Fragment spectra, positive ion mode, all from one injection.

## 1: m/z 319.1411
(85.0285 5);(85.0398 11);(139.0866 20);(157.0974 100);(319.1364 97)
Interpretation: By mass alone: 157.0974 C7H13N2O2+, 139.0866 C7H11N2O+, 85.0398 C3H5N2O+, 85.0285 C4H5O2+. Tentative formulas, best first: C15H19N4O4+ (100% of fragment height). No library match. RT 37 s.

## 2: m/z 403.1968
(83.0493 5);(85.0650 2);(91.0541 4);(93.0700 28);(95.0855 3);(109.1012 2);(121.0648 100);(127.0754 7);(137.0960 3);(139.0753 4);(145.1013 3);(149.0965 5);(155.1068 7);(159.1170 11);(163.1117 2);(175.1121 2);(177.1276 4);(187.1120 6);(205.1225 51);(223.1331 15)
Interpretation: Likely formula C19H30O9 ([M+H]+, ion C19H31O9+). RT 87 s.
Annotated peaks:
83.0493 C5H7O+
91.0541 C7H7+
93.0700 C7H9+
121.0648 C8H9O+
127.0754 C7H11O2+
149.0965 C10H13O+
155.1068 C9H15O2+
159.1170 C12H15+
177.1276 C12H17O+
187.1120 C13H15O+
205.1225 C13H17O2+
223.1331 C13H19O3+

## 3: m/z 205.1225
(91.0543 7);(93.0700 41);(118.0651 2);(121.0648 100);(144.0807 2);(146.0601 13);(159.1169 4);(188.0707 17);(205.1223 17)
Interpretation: The ion is C13H17O2+. A better scan would help confirm this. RT 87 s.
Annotated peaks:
91.0543 C7H7+
93.0700 C7H9+
121.0648 C8H9O+
205.1223 C13H17O2+ precursor

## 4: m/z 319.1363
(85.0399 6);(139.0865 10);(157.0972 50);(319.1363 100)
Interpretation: Tentative composition C12H24NaO8+. This ion alone may not settle the call. RT 39 s.

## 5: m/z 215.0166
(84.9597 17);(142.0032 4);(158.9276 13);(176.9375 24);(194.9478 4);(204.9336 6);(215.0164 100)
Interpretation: The ion is C6H8NaO7+. This ion alone may not settle the call. RT 41 s.

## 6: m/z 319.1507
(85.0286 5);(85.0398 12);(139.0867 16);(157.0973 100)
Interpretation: Tentative composition C13H23N2O7+. RT 31 s.
Annotated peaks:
85.0286 C4H5O2+
85.0398 C3H5N2O+
139.0867 C7H11N2O+
157.0973 C7H13N2O2+

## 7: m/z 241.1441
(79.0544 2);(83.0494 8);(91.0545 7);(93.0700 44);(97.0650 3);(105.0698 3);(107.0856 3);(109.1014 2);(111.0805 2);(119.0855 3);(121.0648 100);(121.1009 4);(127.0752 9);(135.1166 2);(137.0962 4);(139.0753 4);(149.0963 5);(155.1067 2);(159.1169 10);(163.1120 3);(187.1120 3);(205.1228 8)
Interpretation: Likely formula C13H20O4 ([M+H]+, ion C13H21O4+). RT 90 s.
Annotated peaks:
83.0494 C5H7O+
91.0545 C7H7+
93.0700 C7H9+
121.0648 C8H9O+
127.0752 C7H11O2+
139.0753 C8H11O2+
149.0963 C10H13O+
159.1169 C12H15+
205.1228 C13H17O2+

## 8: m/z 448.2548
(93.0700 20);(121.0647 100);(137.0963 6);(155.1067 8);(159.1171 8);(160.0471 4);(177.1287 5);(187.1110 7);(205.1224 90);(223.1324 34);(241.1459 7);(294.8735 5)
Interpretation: Tentative composition C21H38NO9+. RT 87 s.
Annotated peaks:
93.0700 C7H9+
121.0647 C8H9O+
137.0963 C9H13O+
155.1067 C9H15O2+
159.1171 C12H15+
187.1110 C13H15O+
205.1224 C13H17O2+
223.1324 C13H19O3+

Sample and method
Species: Cucumis melo
Acquired on: q-exactive
Treatment: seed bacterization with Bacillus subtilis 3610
Material: leaf
Time: 45 days plant
Data set: Bacterized plants 2 - control and 3610
